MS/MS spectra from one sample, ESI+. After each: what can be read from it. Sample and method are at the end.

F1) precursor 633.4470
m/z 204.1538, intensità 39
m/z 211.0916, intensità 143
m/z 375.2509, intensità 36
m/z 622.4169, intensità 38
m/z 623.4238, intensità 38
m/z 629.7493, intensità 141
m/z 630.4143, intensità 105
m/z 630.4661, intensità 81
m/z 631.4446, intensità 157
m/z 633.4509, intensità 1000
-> Tentative composition C39H62NaO5+. This ion alone may not settle the call. Retention 8.5 min.

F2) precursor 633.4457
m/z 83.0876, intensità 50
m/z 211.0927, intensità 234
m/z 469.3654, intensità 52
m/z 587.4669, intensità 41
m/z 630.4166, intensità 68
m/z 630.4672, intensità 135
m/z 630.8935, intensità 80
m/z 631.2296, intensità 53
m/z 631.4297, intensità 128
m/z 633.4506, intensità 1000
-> Tentative composition C39H62NaO5+. This ion alone may not settle the call. Retention 8.6 min.

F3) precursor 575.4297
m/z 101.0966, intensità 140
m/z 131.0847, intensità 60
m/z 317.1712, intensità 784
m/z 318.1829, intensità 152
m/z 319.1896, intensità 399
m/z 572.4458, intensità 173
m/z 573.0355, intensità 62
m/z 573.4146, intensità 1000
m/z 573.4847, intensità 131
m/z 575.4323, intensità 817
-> Tentative composition C35H59O6+. Retention 8.6 min.

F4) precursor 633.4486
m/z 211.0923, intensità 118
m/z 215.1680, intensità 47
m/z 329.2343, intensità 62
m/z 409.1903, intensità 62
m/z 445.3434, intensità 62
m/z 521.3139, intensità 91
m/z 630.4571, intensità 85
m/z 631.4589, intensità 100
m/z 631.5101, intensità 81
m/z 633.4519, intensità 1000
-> Unknown. Retention 8.6 min.

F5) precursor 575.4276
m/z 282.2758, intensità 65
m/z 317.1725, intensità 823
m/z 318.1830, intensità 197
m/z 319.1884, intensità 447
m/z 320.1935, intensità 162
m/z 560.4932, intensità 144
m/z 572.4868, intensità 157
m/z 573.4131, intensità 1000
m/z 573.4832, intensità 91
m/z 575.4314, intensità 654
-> Tentative composition C35H59O6+. This scan alone may not settle the call. Retention 8.6 min.

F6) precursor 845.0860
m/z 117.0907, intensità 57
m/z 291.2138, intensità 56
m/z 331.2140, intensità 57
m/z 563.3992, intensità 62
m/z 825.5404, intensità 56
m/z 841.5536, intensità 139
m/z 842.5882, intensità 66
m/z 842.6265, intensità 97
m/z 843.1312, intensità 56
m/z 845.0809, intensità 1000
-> By mass alone: 117.0907 C6H13O2+. Retention 8.6 min.

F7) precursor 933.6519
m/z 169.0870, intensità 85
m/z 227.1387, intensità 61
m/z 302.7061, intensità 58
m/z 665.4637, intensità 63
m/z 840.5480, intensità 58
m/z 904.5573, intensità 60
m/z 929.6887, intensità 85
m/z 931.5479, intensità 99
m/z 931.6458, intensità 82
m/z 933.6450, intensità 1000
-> Tentative composition C48H94NaO15+. This ion alone may not settle the call. Retention 8.6 min.

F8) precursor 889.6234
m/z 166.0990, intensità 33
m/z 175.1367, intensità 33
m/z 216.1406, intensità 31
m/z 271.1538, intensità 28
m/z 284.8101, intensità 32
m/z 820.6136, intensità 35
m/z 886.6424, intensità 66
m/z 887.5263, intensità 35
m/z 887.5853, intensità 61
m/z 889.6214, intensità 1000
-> Tentative composition C46H90NaO14+. This scan alone may not settle the call. Retention 8.7 min.

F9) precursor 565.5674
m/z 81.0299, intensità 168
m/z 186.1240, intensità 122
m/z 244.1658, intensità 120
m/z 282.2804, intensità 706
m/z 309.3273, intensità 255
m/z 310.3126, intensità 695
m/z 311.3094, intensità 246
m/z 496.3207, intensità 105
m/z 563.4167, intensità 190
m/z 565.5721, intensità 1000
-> Unknown. Retention 8.7 min.

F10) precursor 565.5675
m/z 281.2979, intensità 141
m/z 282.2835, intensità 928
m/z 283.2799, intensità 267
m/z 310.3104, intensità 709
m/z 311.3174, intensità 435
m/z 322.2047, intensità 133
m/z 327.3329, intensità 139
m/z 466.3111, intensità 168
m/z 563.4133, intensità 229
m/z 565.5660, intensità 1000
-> The ion is C36H73N2O2+. This scan alone may not settle the call. Some main peaks are unassigned, so the spectrum may be mixed. Retention 8.7 min.

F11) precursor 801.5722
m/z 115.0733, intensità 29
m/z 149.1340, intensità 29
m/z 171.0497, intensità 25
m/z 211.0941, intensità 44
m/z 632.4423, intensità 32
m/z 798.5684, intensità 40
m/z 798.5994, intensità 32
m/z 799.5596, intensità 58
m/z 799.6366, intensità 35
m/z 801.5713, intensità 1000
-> Tentative composition C42H82NaO12+. This scan alone may not settle the call. Retention 8.7 min.

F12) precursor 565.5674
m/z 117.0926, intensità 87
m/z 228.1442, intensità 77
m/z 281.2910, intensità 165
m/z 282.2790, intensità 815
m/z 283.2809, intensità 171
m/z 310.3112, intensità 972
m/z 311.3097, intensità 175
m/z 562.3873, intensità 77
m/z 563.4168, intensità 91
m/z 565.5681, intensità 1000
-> Ion C36H73N2O2+, likely [M+H]+ of C36H72N2O2; structure open. Retention 8.7 min.
Peaks: 282.2790 = C18H36NO+; 310.3112 = C20H40NO+; 565.5681 = C36H73N2O2+ (precursor)
Structure candidates for C36H72N2O2 [M+H]+, most likely first: N-[2-(hexadecanoylamino)ethyl]octadecanamide, CCCCCCCCCCCCCCCCCC(=O)NCCNC(=O)CCCCCCCCCCCCCCC: 0.22; N-[4-(hexadecanoylamino)butyl]hexadecanamide, CCCCCCCCCCCCCCCC(=O)NCCCCNC(=O)CCCCCCCCCCCCCCC: 0.09; something else: 0.69

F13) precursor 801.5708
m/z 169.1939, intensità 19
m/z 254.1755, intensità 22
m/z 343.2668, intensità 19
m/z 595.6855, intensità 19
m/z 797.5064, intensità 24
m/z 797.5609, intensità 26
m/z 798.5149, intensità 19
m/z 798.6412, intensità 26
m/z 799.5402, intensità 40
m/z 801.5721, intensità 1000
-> Tentative composition C42H82NaO12+. This scan alone may not settle the call. Retention 8.7 min.

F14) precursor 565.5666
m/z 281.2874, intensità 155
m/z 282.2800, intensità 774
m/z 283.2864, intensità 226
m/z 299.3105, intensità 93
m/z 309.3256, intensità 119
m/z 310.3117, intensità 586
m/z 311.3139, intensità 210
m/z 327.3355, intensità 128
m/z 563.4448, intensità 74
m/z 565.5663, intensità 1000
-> The ion is C36H73N2O2+. This scan alone may not settle the call. Retention 8.7 min.

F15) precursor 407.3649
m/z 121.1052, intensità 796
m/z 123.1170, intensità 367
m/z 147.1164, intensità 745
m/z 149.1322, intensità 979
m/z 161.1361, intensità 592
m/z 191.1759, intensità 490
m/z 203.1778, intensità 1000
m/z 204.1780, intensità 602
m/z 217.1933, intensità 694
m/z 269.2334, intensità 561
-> By mass alone: 149.1322 C11H17+, 147.1164 C11H15+, 123.1170 C9H15+. Retention 8.7 min.

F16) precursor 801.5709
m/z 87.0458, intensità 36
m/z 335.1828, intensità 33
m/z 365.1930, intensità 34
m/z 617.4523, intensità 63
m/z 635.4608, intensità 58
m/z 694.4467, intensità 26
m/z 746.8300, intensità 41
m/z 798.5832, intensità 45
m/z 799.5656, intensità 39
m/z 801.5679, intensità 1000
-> Tentative composition C42H82NaO12+. This scan alone may not settle the call. Retention 8.8 min.

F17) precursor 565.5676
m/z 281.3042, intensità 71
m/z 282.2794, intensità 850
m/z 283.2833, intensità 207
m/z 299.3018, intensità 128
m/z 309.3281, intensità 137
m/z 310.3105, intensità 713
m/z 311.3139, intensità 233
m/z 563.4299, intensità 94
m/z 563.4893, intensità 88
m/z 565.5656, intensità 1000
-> Tentative composition C36H73N2O2+. Retention 8.8 min.
Peaks: 282.2794 = C18H36NO+; 310.3105 = C20H40NO+; 565.5656 = C36H73N2O2+ (precursor)
Structure candidates for C36H72N2O2 [M+H]+, most likely first: N-[2-(hexadecanoylamino)ethyl]octadecanamide, CCCCCCCCCCCCCCCCCC(=O)NCCNC(=O)CCCCCCCCCCCCCCC: 0.21; N-[4-(hexadecanoylamino)butyl]hexadecanamide, CCCCCCCCCCCCCCCC(=O)NCCCCNC(=O)CCCCCCCCCCCCCCC: 0.05; something else: 0.74

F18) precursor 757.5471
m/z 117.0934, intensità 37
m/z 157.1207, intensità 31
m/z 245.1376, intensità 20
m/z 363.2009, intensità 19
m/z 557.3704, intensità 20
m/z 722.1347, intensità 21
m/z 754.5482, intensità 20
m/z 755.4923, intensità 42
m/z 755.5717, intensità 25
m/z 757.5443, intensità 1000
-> Tentative composition C40H78NaO11+. This ion alone may not settle the call. Retention 8.8 min.

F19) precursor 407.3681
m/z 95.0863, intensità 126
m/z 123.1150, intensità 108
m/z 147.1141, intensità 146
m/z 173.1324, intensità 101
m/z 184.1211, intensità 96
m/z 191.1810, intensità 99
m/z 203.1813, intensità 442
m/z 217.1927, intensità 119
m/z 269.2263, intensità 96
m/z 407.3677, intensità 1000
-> The ion is C30H47+. This scan alone may not settle the call. Retention 8.8 min.

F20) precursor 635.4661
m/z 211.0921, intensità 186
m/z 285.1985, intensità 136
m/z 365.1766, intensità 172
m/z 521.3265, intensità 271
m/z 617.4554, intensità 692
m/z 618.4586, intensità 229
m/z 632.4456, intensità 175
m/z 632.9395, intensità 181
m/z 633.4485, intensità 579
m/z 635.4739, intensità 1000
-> Precursor loses H2O to 617.4554. Retention 8.8 min.

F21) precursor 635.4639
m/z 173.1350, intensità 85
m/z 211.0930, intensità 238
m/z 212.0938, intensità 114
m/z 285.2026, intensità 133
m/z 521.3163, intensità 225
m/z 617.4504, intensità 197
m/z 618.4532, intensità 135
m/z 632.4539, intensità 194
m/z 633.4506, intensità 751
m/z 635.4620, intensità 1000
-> Tentative composition C41H63O5+. This scan alone may not settle the call. Retention 8.8 min.

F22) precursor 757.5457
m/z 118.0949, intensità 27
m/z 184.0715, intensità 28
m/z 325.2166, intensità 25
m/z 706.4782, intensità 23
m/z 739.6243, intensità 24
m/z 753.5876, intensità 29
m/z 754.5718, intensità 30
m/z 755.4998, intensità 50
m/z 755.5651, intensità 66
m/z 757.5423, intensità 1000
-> Unknown. Retention 8.8 min.

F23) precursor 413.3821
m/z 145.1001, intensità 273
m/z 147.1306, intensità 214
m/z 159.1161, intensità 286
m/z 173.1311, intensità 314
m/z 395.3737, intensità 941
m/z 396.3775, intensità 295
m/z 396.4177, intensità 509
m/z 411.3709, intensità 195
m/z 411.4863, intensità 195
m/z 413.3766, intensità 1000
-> By mass alone: 159.1161 C12H15+. Retention 8.9 min.

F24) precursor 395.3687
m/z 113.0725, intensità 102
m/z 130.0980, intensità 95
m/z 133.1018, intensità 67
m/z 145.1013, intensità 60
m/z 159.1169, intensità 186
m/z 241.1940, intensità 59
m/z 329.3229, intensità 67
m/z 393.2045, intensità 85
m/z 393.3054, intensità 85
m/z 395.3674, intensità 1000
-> Tentative composition C29H47+. This scan alone may not settle the call. Retention 8.9 min.

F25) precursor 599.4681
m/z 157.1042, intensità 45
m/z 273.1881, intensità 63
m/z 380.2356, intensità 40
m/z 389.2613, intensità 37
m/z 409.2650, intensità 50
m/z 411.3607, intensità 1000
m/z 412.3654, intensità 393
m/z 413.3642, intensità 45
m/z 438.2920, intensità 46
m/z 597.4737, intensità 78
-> The ion is C38H63O5+. This scan alone may not settle the call. Retention 9.0 min.
Peaks: 411.3607 = C29H47O+

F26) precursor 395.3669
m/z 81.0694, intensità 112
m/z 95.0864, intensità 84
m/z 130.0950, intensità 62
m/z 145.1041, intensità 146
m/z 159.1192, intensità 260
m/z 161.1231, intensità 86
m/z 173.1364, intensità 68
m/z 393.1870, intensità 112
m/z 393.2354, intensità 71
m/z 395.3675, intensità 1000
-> The ion is C29H47+. This scan alone may not settle the call. Retention 9.1 min.

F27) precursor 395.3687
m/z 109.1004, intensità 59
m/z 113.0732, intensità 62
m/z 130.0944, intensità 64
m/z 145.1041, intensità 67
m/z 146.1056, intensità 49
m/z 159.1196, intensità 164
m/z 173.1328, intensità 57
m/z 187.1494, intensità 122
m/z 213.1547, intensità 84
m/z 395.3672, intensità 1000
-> Tentative composition C29H47+. This scan alone may not settle the call. Retention 9.1 min.

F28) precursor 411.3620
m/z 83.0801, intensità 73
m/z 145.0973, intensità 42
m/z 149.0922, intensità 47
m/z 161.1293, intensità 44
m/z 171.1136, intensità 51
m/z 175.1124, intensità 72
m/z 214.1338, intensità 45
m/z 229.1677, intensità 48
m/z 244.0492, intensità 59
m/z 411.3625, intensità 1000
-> Tentative composition C29H47O+. This scan alone may not settle the call. Retention 9.5 min.

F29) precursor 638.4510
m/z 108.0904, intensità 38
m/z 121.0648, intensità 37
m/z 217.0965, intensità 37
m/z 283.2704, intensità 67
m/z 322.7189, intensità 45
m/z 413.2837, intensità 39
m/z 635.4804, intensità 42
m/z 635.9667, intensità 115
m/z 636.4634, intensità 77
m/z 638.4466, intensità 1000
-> By mass alone: 121.0648 C8H9O+. Retention 9.6 min.

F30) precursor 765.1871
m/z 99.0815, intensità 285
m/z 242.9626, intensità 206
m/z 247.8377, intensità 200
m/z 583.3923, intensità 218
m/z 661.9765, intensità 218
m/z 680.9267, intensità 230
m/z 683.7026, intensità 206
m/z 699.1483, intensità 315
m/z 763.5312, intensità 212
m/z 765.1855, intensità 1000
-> Tentative composition C32H38NaO20+. This scan alone may not settle the call. Retention 9.7 min.

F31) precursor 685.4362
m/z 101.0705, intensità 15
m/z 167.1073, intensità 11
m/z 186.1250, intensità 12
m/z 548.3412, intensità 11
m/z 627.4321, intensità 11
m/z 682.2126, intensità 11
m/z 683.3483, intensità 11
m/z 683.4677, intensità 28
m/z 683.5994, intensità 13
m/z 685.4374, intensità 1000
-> The ion is C42H63NaO4P+. This ion alone may not settle the call. Retention 10.0 min.

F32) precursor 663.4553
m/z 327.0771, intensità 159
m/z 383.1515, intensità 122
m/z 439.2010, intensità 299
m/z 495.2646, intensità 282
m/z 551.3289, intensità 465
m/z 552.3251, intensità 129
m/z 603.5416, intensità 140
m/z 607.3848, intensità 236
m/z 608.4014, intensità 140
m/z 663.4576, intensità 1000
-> Formula candidates: C42H64O4P+ 0.14. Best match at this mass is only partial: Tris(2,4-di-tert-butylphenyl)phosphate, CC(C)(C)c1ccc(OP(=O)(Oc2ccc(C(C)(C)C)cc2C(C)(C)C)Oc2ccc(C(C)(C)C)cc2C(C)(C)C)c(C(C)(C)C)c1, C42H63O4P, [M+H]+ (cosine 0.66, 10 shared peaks). Retention 10.0 min.

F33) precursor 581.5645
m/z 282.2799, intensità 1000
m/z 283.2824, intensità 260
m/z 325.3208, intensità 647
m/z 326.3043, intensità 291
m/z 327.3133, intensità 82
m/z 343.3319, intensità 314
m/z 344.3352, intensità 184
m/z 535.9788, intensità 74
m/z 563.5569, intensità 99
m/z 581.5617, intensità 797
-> [M+H]+ of C36H72N2O3; a weak lead is CCCCCCCCCCCCCCCC(=O)NCCN(CCO)C(=O)CCCCCCCCCCCCCCC or something close to it. Retention 10.1 min.
Peaks: 282.2799 = C18H36NO+; 325.3208 = C20H41N2O+; 326.3043 = C20H40NO2+; 343.3319 = C20H43N2O2+; 581.5617 = C36H73N2O3+ (precursor)
Structure candidates for C36H72N2O3 [M+H]+, most likely first: CCCCCCCCCCCCCCCC(=O)NCCN(CCO)C(=O)CCCCCCCCCCCCCCC: 0.54; something else: 0.46

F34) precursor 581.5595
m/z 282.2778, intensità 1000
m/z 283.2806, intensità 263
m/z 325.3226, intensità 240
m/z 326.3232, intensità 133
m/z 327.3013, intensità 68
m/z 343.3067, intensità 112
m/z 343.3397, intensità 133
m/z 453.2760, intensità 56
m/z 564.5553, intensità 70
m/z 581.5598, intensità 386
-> The ion is C36H73N2O3+. This scan alone may not settle the call. Retention 10.1 min.
Peaks: 282.2778 = C18H36NO+; 327.3013 = C19H39N2O2+; 581.5598 = C36H73N2O3+ (precursor)
